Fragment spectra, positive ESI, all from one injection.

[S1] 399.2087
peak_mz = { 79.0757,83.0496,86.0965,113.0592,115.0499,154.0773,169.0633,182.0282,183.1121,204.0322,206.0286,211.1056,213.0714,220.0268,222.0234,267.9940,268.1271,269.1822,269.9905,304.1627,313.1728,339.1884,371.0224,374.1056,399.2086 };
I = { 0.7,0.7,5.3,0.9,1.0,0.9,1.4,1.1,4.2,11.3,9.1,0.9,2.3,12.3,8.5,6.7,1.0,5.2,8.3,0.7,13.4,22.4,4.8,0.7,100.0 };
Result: Likely formula C17H32N2O7 ([M+Na]+, ion C17H32N2NaO7+). Likely class: Carboxylic acids and derivatives. This scan alone may not settle the call. Estimated probability 0.86. Elutes at 3.2 min.
Peak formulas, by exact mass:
399.2086 precursor
339.1884 C15H28N2NaO5+ (loss of C2H4O2)
313.1728 C13H26N2NaO5+ (loss of C4H6O2)
269.1822 C12H26N2NaO3+
213.0714 C5H13N2O7+
211.1056 C8H16N2NaO3+
206.0286 C6H8NO7+
183.1121 C9H15N2O2+
182.0282 C4H8NO7+
115.0499 C4H7N2O2+
86.0965 C5H12N+

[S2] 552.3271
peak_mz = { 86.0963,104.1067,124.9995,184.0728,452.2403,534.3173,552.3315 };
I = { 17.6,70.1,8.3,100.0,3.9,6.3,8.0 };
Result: Tentatively the lipid LPC 18:2;O2 (C26H50NO9P, [M+H]+). Estimated probability 0.91. Elutes at 3.6 min.
Peak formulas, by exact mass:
552.3315 precursor
534.3173 C26H49NO8P+ (loss of H2O)
184.0728 C5H15NO4P+
124.9995 C2H6O4P+
104.1067 C5H14NO+
86.0963 C5H12N+

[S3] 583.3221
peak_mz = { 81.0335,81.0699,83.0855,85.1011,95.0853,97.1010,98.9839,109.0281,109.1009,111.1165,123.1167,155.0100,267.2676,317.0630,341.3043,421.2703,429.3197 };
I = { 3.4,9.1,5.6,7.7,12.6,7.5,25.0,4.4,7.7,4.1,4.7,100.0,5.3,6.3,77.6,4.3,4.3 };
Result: Likely the lipid LPI 18:0 (C27H53O12P, [M+H-H2O]+). Estimated probability 0.80. Elutes at 5.4 min.
Peak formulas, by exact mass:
429.3197 C24H45O6+
421.2703 C21H42O6P+
341.3043 C21H41O3+
317.0630 C9H18O10P+
267.2676 C18H35O+
155.0100 C3H8O5P+
123.1167 C9H15+
111.1165 C8H15+
109.1009 C8H13+
109.0281 C6H5O2+
98.9839 H4O4P+
97.1010 C7H13+
95.0853 C7H11+
85.1011 C6H13+
83.0855 C6H11+
81.0699 C6H9+

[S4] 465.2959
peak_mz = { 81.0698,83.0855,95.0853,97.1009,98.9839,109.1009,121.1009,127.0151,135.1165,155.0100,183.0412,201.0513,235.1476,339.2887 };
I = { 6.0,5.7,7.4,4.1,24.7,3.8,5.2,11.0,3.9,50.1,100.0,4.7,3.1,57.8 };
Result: Tentatively CCCCCCCCC=CCCCCCCCC(=O)OCC(O)COP(=O)(O)OCC or a related isomer (C23H45O7P, [M+H]+). Likely class: Glycerophospholipids. Estimated probability 0.51. Elutes at 6.0 min.
Candidates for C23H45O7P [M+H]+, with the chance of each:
CCCCCCCCC=CCCCCCCCC(=O)OCC(O)COP(=O)(O)OCC, p=0.51
CCCCCCCCC=CCCCCCCCC(=O)OCC(O)COP(=O)(OC)OC, p=0.10
other, p=0.39
Peak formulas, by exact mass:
339.2887 C21H39O3+
201.0513 C5H14O6P+
183.0412 C5H12O5P+
155.0100 C3H8O5P+
127.0151 C2H8O4P+
121.1009 C9H13+
98.9839 H4O4P+
97.1009 C7H13+
95.0853 C7H11+
83.0855 C6H11+
81.0698 C6H9+

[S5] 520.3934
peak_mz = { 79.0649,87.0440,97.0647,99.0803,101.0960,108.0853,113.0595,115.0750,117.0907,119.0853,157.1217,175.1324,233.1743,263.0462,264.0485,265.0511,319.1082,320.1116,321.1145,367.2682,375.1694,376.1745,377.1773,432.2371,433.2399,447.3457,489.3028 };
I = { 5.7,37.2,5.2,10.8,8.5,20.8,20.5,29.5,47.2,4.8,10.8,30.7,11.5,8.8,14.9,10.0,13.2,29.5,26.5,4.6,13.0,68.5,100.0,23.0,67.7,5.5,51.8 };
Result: Fragments with one fitting formula: 157.1217 C9H17O2+, 117.0907 C6H13O2+, 115.0750 C6H11O2+, 113.0595 C6H9O2+, 101.0960 C6H13O+, 99.0803 C6H11O+, 97.0647 C6H9O+, 87.0440 C4H7O2+. Elutes at 6.1 min.

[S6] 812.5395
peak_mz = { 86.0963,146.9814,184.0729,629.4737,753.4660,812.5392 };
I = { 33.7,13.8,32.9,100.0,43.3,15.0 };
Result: Tentatively the lipid PC 34:2;O2 (C42H80NO10P, [M+Na]+). Estimated probability 0.54. Elutes at 6.7 min.
Peak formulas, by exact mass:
812.5392 precursor
753.4660 C39H71NaO10P+ (loss of C3H9N)
146.9814 C2H5NaO4P+
86.0963 C5H12N+

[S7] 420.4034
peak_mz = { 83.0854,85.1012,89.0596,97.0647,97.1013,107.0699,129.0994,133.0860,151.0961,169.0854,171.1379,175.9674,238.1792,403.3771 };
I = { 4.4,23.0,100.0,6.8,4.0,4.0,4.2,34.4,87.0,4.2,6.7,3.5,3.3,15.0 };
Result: Tentatively 2-[2-(2-octadecoxyethoxy)ethoxy]ethanol, CCCCCCCCCCCCCCCCCCOCCOCCOCCO or a related isomer (C24H50O4, [M+NH4]+). Likely class: Organooxygen compounds. Estimated probability 0.65. Elutes at 7.5 min.
Candidates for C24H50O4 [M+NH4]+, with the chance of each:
2-[2-(2-octadecoxyethoxy)ethoxy]ethanol, CCCCCCCCCCCCCCCCCCOCCOCCOCCO, p=0.65
CC(C)CCCCCCCCCCCCCCCOCCOCCOCCO (in silico), p=0.03
other, p=0.32
Peak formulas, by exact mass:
403.3771 C24H51O4+ (loss of NH3)
171.1379 C10H19O2+
151.0961 C6H15O4+
107.0699 C4H11O3+
97.1013 C7H13+
97.0647 C6H9O+
85.1012 C6H13+
83.0854 C6H11+

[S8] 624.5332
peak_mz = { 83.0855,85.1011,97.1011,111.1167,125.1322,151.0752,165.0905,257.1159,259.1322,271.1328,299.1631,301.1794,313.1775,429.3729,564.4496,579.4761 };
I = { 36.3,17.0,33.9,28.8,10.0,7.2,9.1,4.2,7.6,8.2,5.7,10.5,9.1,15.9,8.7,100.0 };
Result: Neutral losses: C2H7N to 579.4761. Candidate ion formulas, none certain: C41H70NO3+ 0.83. If C41H70NO3+: fragment formulas: 579.4761 C39H63O3+, 429.3729 C29H49O2+, 301.1794 C19H25O3+, 299.1631 C19H23O3+, 271.1328 C17H19O3+, 259.1322 C16H19O3+, 257.1159 C16H17O3+, 165.0905 C10H13O2+, 151.0752 C9H11O2+, 125.1322 C9H17+, 111.1167 C8H15+, 97.1011 C7H13+, 85.1011 C6H13+, 83.0855 C6H11+. Elutes at 8.8 min.

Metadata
Organism: Homo sapiens
Mass spectrometer: Q Exactive
Clinical group: no disease reported
Extract: methanol-water (1:1)
Material: tooth powder
Method: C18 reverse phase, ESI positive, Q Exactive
Dataset: phase2 1000 teeth
